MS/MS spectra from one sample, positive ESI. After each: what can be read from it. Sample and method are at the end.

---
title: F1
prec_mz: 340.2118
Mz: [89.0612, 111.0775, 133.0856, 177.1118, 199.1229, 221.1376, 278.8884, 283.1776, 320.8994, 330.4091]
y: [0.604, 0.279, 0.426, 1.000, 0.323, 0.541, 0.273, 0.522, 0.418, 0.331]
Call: Small ions: 89.0612 C4H9O2+. Ranked ion formulas (unconfirmed): C18H30NO5+ 0.14. tR 187 s.

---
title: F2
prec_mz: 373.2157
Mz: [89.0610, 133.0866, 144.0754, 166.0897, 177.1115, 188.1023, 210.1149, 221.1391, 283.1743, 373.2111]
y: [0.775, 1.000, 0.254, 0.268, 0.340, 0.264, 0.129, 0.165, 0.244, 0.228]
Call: Probably not a sample metabolite as such: magnesium adduct ion, MgC11H33N4O8+. tR 189 s.

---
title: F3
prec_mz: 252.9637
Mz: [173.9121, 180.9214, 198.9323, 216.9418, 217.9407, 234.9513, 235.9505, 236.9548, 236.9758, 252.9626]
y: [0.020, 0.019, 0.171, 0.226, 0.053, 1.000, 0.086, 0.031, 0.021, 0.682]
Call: Reads as inorganic or metal-containing ion. tR 191 s.

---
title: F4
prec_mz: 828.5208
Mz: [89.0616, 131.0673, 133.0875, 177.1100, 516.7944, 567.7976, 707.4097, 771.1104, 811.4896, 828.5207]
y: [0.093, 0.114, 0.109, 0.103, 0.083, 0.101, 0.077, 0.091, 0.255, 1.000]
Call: Ion formula probably C36H78NO19+. This scan alone may not settle the call. tR 197 s.

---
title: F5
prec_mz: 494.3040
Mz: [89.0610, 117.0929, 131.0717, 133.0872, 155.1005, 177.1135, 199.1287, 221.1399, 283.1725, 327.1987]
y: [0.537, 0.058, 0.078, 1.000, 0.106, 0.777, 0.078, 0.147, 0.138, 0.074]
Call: Small ions: 117.0929 C6H13O2+, 89.0610 C4H9O2+. tR 207 s.

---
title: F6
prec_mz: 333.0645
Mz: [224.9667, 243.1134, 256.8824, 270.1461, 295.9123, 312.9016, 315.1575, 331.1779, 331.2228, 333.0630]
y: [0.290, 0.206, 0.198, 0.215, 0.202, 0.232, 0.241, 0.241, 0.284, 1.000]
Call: The ion is C12H14N4NaO4S+. This ion alone may not settle the call. Much of the strong signal is not assigned to this ion. tR 208 s.

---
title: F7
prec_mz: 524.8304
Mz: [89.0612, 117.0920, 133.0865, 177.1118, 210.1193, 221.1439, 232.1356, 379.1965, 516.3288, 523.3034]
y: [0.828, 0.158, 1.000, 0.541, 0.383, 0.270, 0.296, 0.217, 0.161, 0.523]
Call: Small ions: 89.0612 C4H9O2+. tR 211 s.

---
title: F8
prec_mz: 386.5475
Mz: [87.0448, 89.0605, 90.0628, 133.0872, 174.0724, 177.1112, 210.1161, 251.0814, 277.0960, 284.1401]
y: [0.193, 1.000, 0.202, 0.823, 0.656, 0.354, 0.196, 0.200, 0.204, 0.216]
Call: Small ions: 89.0605 C4H9O2+, 87.0448 C4H7O2+. tR 213 s.

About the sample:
Source: Homo sapiens
MS platform: maXis
Extract: ethanol-water 1:1
Method: C18 reverse phase, ESI positive, maXis
Material: facial skin swab
Clinical group: healthy
Study: Shiseido skin samples
Accession: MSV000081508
